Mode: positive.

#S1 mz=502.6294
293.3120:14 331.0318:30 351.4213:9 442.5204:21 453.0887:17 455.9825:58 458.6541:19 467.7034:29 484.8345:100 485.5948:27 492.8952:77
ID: Reads as inorganic or metal-containing ion. Estimated probability 0.65. The spectrum may be mixed. tR 1220 s. Energy setting: 35.

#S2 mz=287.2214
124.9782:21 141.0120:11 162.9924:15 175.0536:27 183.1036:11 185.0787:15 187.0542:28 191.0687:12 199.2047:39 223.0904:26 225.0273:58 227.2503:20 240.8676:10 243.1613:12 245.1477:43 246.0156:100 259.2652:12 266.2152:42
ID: Best ion formula, uncertain: C16H31O4+. Some main peaks are unassigned, so the spectrum may be mixed. tR 1940 s. Energy setting: 35.

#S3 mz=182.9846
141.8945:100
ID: Reads as inorganic or metal-containing ion. Estimated probability 0.65. The spectrum may be mixed. tR 1747 s. Energy setting: 35.

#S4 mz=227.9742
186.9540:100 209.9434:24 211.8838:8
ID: Reads as inorganic or metal-containing ion. Estimated probability 0.65. The spectrum may be mixed. tR 1177 s. Energy setting: 35.

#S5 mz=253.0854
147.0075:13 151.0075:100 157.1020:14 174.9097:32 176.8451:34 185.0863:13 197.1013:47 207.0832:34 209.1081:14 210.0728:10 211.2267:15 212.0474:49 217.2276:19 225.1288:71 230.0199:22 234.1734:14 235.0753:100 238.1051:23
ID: Best ion formula, uncertain: C16H13O3+. Some main peaks are unassigned, so the spectrum may be mixed. tR 1860 s. Energy setting: 35.

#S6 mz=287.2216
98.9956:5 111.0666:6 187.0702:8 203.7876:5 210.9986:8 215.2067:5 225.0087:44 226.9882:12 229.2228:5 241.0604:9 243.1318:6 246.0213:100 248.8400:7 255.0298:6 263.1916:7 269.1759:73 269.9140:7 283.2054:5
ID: Best ion formula, uncertain: C16H31O4+. This scan alone may not settle the call. Some main peaks are unassigned, so the spectrum may be mixed. tR 1785 s. Energy setting: 35.

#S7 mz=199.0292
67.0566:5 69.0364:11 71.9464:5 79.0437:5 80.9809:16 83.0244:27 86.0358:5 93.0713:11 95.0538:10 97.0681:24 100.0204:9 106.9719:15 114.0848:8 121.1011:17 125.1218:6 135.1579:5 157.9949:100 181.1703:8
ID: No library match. No confident formula. By mass alone: 83.0244 C3H3N2O+. tR 1867 s. Energy setting: 35.

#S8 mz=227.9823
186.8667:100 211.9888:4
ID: Reads as inorganic or metal-containing ion. Estimated probability 0.65. tR 1249 s. Energy setting: 35.

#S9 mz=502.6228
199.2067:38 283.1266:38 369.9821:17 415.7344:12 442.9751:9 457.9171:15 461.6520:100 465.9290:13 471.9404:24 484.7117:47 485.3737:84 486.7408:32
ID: Reads as inorganic or metal-containing ion. Estimated probability 0.65. tR 1225 s. Energy setting: 35.

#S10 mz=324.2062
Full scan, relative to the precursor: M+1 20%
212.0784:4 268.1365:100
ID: Best ion formula, uncertain: C20H26N3O+. This scan alone may not settle the call. Some main peaks are unassigned, so the spectrum may be mixed. tR 1216 s. Energy setting: 35.

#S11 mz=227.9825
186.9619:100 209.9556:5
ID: Reads as inorganic or metal-containing ion. Estimated probability 0.65. tR 1676 s. Energy setting: 35.

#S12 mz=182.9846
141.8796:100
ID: Reads as inorganic or metal-containing ion. Estimated probability 0.65. The spectrum may be mixed. tR 1353 s. Energy setting: 35.

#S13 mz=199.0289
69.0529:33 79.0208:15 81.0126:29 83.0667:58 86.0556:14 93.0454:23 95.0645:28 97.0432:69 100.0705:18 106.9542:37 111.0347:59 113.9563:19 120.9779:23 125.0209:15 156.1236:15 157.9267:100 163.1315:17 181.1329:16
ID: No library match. No confident formula. By mass alone: 93.0454 C5H5N2+. The spectrum may be mixed. tR 1641 s. Energy setting: 35.

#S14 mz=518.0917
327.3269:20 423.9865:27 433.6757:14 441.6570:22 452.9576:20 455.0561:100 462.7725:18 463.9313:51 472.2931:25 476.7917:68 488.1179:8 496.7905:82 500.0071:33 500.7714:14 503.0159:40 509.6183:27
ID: Reads as inorganic or metal-containing ion. Estimated probability 0.65. The spectrum may be mixed. tR 1552 s. Energy setting: 35.

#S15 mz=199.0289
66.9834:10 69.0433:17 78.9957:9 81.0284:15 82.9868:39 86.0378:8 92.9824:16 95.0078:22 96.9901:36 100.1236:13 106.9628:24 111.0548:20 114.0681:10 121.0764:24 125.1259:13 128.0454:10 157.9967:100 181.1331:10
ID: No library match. No confident formula. By mass alone: 111.0548 C5H7N2O+. tR 1784 s. Energy setting: 35.

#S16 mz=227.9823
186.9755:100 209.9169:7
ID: Reads as inorganic or metal-containing ion. Estimated probability 0.65. tR 1540 s. Energy setting: 35.

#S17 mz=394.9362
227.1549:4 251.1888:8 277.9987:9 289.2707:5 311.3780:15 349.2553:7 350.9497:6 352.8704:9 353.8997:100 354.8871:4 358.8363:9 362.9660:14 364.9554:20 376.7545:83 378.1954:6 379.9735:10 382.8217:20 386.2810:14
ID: Reads as inorganic or metal-containing ion. Estimated probability 0.65. The spectrum may be mixed. tR 1576 s. Energy setting: 35.

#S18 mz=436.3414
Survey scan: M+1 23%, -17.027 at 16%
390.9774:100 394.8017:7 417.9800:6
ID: Best ion formula, uncertain: C26H46NO4+. Some main peaks are unassigned, so the spectrum may be mixed. tR 1768 s. Energy setting: 35.

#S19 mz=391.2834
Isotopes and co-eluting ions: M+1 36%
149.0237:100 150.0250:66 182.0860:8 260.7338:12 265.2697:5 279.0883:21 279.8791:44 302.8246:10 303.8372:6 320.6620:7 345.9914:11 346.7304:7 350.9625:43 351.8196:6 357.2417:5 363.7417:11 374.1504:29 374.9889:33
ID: Best ion formula, uncertain: C24H39O4+. Some main peaks are unassigned, so the spectrum may be mixed. tR 1229 s. Energy setting: 35.

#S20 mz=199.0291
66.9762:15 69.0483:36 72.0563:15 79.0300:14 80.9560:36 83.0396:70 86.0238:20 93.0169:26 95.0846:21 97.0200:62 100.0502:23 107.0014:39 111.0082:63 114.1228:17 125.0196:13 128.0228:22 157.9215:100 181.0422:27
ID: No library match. No confident formula. By mass alone: 100.0502 C3H6N3O+, 86.0238 C3H4NO2+. tR 1588 s. Energy setting: 35.

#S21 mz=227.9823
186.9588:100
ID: Reads as inorganic or metal-containing ion. Estimated probability 0.65. tR 1853 s. Energy setting: 35.

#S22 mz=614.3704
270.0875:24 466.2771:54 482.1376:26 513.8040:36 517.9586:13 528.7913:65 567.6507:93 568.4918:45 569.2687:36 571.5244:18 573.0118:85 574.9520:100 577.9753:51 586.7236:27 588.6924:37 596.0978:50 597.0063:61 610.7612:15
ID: Best ion formula, uncertain: C36H48N5O4+. Some main peaks are unassigned, so the spectrum may be mixed. The spectrum may be mixed. tR 1798 s. Energy setting: 35.

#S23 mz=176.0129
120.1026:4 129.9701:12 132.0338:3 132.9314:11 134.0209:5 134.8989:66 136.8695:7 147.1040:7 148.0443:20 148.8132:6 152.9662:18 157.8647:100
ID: Reads as inorganic or metal-containing ion. Estimated probability 0.65. tR 1242 s. Energy setting: 35.

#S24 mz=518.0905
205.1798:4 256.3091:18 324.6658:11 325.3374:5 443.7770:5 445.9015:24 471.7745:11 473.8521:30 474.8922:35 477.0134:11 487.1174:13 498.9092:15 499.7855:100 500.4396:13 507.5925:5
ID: Reads as inorganic or metal-containing ion. Estimated probability 0.65. The spectrum may be mixed. tR 1688 s. Energy setting: 35.

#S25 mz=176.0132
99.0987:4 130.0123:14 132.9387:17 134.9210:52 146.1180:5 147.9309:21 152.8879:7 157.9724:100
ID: Reads as inorganic or metal-containing ion. Estimated probability 0.65. tR 1187 s. Energy setting: 35.

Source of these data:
Acquired on: LTQ-FT (Thermo Fisher Scientific)
This injection: a blank or control run
Data set: LC-MS analysis of parsley
Accession: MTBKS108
